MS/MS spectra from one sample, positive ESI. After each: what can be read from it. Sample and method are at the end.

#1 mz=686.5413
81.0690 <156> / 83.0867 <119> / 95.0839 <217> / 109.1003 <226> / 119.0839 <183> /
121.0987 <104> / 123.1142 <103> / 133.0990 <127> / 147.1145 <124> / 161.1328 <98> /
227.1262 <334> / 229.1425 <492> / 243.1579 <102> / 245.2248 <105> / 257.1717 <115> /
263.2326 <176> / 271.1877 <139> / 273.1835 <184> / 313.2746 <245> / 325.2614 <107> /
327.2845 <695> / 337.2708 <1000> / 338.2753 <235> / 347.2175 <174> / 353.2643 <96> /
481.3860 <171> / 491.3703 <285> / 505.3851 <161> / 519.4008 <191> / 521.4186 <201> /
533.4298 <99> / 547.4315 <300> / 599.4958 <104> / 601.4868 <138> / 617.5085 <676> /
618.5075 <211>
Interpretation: Low-mass fragments fit 109.1003 C8H13+, 81.0690 C6H9+. It comes off at 14.6 min.

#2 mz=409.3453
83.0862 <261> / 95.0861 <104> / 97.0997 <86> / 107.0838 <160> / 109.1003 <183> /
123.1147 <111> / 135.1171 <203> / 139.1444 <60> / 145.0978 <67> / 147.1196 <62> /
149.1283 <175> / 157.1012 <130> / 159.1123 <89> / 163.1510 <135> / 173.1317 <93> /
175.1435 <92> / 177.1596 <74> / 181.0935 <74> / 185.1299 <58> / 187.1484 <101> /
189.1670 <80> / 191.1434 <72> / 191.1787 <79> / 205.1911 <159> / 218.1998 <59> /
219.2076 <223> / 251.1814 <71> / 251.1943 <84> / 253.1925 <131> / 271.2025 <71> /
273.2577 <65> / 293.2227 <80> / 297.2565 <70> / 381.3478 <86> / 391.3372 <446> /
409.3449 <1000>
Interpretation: Ion formula C29H45O+; adduct and structure open. May be an in-source fragment. It comes off at 14.6 min.

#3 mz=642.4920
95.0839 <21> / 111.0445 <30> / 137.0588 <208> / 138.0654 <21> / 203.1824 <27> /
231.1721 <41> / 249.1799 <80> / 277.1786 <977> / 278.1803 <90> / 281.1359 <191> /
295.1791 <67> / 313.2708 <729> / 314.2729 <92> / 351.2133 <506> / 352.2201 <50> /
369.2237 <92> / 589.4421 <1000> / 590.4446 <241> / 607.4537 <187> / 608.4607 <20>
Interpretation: C36H68NO8+; most likely C36H64O8 as [M+NH4]+. No structure assigned. It comes off at 14.6 min.
Peak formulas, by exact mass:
137.0588: C8H9O2+
231.1721: C16H23O+
277.1786: C17H25O3+
281.1359: C15H21O5+
313.2708: C19H37O3+
351.2133: C20H31O5+
369.2237: C20H33O6+
589.4421: C36H61O6+ loss of 2 H2O + NH3
607.4537: C36H63O7+ loss of H2O + NH3

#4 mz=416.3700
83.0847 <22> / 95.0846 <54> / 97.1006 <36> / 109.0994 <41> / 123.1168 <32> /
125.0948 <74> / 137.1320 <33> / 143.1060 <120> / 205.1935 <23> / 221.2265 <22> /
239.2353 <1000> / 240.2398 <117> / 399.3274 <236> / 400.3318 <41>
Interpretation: Ranked ion formulas (unconfirmed): C24H50NO4+, score 0.41. Low-mass fragments fit 143.1060 C8H15O2+, 95.0846 C7H11+. It comes off at 14.5 min.

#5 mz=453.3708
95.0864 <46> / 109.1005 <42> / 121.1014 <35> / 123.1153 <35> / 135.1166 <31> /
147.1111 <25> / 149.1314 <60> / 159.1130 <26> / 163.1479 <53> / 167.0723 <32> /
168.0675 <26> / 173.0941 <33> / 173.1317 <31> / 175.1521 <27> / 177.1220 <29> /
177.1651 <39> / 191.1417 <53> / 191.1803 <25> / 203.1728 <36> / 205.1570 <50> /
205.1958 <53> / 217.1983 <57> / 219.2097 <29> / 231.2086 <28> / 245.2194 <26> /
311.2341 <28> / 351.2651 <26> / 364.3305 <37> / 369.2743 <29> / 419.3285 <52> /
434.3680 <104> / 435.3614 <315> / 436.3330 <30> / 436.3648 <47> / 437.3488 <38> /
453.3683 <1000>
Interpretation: Ion formula C31H49O2+; adduct and structure open. It comes off at 14.6 min.

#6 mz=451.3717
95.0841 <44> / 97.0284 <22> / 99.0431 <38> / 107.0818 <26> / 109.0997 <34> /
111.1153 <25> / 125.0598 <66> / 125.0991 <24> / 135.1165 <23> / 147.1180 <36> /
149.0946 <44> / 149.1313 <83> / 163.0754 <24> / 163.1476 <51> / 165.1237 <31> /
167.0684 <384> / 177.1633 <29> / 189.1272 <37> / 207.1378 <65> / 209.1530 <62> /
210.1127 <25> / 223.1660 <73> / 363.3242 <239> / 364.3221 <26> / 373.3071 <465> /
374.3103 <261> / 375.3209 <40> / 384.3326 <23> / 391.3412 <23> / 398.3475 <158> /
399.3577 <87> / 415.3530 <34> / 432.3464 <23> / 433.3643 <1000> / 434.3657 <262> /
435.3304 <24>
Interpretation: Low-mass fragments fit 163.1476 C12H19+. It comes off at 14.5 min.

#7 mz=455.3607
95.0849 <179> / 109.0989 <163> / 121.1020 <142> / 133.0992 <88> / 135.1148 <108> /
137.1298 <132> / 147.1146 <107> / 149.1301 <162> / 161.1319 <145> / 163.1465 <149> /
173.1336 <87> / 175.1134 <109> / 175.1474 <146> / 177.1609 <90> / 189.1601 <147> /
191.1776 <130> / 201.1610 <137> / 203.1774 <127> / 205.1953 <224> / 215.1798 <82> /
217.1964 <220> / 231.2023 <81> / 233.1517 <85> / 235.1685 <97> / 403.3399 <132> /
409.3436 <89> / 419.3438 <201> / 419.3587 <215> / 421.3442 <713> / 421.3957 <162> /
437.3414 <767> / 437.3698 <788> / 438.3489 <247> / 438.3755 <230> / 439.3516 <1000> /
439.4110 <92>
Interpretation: Low-mass fragments fit 163.1465 C12H19+, 161.1319 C12H17+, 95.0849 C7H11+. It comes off at 14.6 min.

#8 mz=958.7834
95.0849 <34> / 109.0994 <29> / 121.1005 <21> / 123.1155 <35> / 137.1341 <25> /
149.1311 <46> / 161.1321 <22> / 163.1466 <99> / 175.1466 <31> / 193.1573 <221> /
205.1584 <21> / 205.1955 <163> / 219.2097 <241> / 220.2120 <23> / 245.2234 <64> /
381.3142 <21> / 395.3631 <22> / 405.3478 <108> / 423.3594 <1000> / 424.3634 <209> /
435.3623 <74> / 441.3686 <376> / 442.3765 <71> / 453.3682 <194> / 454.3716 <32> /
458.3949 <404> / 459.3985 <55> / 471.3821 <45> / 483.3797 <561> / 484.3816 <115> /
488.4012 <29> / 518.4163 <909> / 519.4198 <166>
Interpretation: Tentative composition C62H104NO6+. It comes off at 14.7 min.
Peak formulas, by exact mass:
163.1466: C12H19+
193.1573: C13H21O+
219.2097: C16H27+
405.3478: C30H45+
423.3594: C30H47O+
441.3686: C30H49O2+
453.3682: C31H49O2+
458.3949: C30H52NO2+
483.3797: C32H51O3+
518.4163: C32H56NO4+

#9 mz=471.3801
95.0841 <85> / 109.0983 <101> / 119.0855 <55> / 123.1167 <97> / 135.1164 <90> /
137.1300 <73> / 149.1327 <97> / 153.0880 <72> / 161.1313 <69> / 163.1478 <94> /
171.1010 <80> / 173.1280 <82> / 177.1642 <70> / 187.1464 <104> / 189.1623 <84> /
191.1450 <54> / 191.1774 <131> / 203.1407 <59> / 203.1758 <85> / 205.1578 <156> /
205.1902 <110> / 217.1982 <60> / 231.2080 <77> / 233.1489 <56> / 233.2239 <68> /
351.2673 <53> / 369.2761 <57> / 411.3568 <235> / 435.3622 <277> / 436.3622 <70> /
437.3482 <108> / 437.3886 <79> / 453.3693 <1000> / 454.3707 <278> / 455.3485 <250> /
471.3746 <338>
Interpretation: C31H51O3+; most likely C31H50O3 as [M+H]+. No structure assigned. It comes off at 14.6 min.
Peak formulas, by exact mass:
95.0841: C7H11+
119.0855: C9H11+
123.1167: C9H15+
135.1164: C10H15+
161.1313: C12H17+
163.1478: C12H19+
171.1010: C9H15O3+
187.1464: C14H19+
189.1623: C14H21+
203.1407: C14H19O+
205.1578: C14H21O+
233.2239: C17H29+
369.2761: C25H37O2+
453.3693: C31H49O2+ loss of H2O
455.3485: C30H47O3+ loss of CH4
471.3746: precursor

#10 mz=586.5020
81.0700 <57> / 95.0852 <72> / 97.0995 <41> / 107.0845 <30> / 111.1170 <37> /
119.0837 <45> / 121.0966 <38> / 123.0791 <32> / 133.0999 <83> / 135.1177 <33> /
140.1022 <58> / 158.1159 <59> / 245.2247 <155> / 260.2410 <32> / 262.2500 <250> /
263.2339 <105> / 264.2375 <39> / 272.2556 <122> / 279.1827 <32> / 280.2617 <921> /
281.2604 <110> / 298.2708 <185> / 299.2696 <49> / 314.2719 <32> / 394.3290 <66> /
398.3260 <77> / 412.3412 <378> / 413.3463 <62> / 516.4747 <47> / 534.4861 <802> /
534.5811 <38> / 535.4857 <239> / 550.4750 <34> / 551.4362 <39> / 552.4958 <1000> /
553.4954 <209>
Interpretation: Tentative composition C34H68NO6+. It comes off at 14.4 min.

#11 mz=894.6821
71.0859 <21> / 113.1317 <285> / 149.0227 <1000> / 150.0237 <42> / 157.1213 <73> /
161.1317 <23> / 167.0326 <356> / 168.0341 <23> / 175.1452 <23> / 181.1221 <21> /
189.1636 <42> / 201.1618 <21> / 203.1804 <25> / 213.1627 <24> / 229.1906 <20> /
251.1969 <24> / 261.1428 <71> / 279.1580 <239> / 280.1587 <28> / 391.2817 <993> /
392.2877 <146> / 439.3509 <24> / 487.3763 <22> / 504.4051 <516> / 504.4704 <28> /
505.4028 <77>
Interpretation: Low-mass fragments fit 157.1213 C9H17O2+, 113.1317 C8H17+. It comes off at 14.4 min.

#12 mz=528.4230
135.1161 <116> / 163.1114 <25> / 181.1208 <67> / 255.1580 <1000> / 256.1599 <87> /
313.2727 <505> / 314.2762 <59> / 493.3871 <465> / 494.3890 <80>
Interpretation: Tentative composition C30H58NO6+. It comes off at 14.5 min.
Peak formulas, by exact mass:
135.1161: C10H15+
181.1208: C11H17O2+
255.1580: C14H23O4+
313.2727: C19H37O3+
493.3871: C30H53O5+ loss of H2O + NH3

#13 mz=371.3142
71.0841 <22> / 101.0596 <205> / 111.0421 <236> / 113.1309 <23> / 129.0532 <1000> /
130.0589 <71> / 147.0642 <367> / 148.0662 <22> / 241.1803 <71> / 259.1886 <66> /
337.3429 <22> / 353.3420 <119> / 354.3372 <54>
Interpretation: [M+H]+ of C22H42O4, probably Di(2-ethylhexyl) adipate, CCCCC(CC)COC(=O)CCCCC(=O)OCC(CC)CCCC. Likely class: Fatty Acyls. It comes off at 14.3 min.
Peak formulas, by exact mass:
101.0596: C5H9O2+
129.0532: C6H9O3+
147.0642: C6H11O4+
259.1886: C14H27O4+ (piece *OC(=O)CCCCC(=O)OCC(CC)CCCC)
Candidates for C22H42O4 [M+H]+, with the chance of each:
0.84 Di(2-ethylhexyl) adipate, CCCCC(CC)COC(=O)CCCCC(=O)OCC(CC)CCCC
0.16 not listed

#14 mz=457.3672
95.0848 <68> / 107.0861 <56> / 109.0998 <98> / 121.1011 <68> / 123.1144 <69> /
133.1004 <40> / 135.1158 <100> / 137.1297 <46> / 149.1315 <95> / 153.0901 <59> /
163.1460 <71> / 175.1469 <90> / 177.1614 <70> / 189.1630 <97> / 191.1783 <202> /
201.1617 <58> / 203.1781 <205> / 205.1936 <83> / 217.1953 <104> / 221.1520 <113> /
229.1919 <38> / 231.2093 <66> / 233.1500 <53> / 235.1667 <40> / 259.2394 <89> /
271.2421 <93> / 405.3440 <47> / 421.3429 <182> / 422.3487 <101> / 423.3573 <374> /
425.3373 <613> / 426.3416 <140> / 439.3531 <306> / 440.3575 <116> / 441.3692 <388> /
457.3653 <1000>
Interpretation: Tentative composition C30H49O3+. Another ion of the same compound would help confirm this. It comes off at 14.5 min.
Peak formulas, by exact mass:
95.0848: C7H11+
109.0998: C8H13+
133.1004: C10H13+
135.1158: C10H15+
153.0901: C9H13O2+
175.1469: C13H19+
189.1630: C14H21+
201.1617: C15H21+
203.1781: C15H23+
205.1936: C15H25+
221.1520: C14H21O2+
231.2093: C17H27+
235.1667: C15H23O2+
259.2394: C19H31+
421.3429: C30H45O+ loss of 2 H2O
425.3373: C29H45O2+ loss of CH4O
439.3531: C30H47O2+ loss of H2O
457.3653: precursor

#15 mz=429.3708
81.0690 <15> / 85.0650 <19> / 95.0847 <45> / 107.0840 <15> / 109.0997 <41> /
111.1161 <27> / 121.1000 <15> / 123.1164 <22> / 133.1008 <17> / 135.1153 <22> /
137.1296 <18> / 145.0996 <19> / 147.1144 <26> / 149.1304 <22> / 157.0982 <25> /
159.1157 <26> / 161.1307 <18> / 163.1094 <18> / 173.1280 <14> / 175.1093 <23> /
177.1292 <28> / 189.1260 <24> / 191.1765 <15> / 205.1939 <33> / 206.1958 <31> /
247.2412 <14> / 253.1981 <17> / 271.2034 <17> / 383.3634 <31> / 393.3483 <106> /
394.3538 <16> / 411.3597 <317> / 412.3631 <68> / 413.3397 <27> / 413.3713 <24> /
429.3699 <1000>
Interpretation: C29H49O2+; most likely C29H48O2 as [M+H]+. No structure assigned. It comes off at 14.6 min.
Peak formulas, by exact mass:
81.0690: C6H9+
85.0650: C5H9O+
95.0847: C7H11+
107.0840: C8H11+
109.0997: C8H13+
111.1161: C8H15+
123.1164: C9H15+
133.1008: C10H13+
135.1153: C10H15+
145.0996: C11H13+
159.1157: C12H15+
161.1307: C12H17+
189.1260: C13H17O+
205.1939: C15H25+
247.2412: C18H31+
271.2034: C19H27O+
383.3634: C28H47+ loss of CH2O2
393.3483: C29H45+ loss of 2 H2O
411.3597: C29H47O+ loss of H2O
413.3397: C28H45O2+ loss of CH4
429.3699: precursor
Candidates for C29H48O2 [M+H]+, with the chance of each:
0.08 CCC(CCC(C)C1CCC2C3C(=O)C=C4CC(O)CCC4(C)C3CCC12C)C(C)C
0.08 CCC(CCC(C)C1CCC2C3C(C=O)=C4CC(O)CCC4(C)C3CCC12C)C(C)C
0.04 Stigmastane-3,6-dione, CCC(CCC(C)C1CCC2C3CC(=O)C4CC(=O)CCC4(C)C3CCC12C)C(C)C
0.80 not listed

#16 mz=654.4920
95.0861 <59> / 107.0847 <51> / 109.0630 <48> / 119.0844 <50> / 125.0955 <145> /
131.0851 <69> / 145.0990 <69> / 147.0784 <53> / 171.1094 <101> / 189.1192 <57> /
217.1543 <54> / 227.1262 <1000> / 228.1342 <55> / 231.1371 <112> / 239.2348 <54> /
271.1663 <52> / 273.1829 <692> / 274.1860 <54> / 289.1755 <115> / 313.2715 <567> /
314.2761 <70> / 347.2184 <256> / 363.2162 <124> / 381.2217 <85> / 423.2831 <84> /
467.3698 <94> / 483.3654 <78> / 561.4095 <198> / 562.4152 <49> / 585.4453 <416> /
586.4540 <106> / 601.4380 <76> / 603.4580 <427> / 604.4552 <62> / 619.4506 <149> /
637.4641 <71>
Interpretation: Low-mass fragments fit 131.0851 C10H11+, 125.0955 C8H13O+, 119.0844 C9H11+, 107.0847 C8H11+. It comes off at 14.5 min.

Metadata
Source: Euphorbia abdelkuri
Acquired on: maXis
Material: whole plant, pooled specimens
Method: LC-MS/MS reverse phase C18, ESI positive, qTOF maXis II
Setting: botanical garden greenhouse
Extract: ethyl acetate then acetonitrile
Study: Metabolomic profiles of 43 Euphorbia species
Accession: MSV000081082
